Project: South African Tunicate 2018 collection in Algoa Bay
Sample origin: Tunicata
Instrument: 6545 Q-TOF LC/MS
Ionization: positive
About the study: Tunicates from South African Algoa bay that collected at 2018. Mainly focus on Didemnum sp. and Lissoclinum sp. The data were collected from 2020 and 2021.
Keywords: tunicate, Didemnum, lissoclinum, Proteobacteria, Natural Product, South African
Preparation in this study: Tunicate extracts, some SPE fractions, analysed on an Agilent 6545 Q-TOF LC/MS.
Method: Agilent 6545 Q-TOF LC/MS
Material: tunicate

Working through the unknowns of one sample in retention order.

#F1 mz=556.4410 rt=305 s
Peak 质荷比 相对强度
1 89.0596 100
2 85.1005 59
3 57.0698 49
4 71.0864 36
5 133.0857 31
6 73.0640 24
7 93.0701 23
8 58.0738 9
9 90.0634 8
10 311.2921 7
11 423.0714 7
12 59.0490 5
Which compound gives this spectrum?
[M+NH4]+ of C28H58O9; probably Octaethylene glycol monododecyl ether, CCCCCCCCCCCCOCCOCCOCCOCCOCCOCCOCCOCCO or a near isomer. Likely class: Organooxygen compounds. Estimated probability 0.73.
Peaks:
133.0857 C6H13O3+
93.0701 C7H9+
89.0596 C4H9O2+
85.1005 C6H13+
73.0640 C4H9O+
71.0864 C5H11+
59.0490 C3H7O+
57.0698 C4H9+
Structure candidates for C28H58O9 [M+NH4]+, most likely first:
73% Octaethylene glycol monododecyl ether, CCCCCCCCCCCCOCCOCCOCCOCCOCCOCCOCCOCCO
27% other

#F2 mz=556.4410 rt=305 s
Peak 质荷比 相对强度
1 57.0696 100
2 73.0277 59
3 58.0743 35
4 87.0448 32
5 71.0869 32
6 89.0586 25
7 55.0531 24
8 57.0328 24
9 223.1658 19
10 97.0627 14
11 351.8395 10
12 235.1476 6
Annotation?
Ion C28H62NO9+, likely [M+NH4]+ of C28H58O9; structure open. A better scan would help confirm this. Estimated probability 0.93.
Peaks:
235.1476 C18H19+
87.0448 C4H7O2+
73.0277 C3H5O2+
57.0696 C4H9+
57.0328 C3H5O+
Structure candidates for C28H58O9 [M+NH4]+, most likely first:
45% Octaethylene glycol monododecyl ether, CCCCCCCCCCCCOCCOCCOCCOCCOCCOCCOCCOCCO
4% CCCCCCOCCOCCOCCOCCOCCOCCOCCOCCOCCCCCC
51% other

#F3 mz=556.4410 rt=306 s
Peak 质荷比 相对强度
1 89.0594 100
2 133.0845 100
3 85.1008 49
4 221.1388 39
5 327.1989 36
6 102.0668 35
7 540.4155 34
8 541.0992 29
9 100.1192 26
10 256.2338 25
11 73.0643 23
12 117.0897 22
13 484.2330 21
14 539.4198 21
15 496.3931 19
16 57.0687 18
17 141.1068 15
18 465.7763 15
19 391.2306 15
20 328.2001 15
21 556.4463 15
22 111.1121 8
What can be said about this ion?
Ion C28H62NO9+, likely [M+NH4]+ of C28H58O9; structure open.
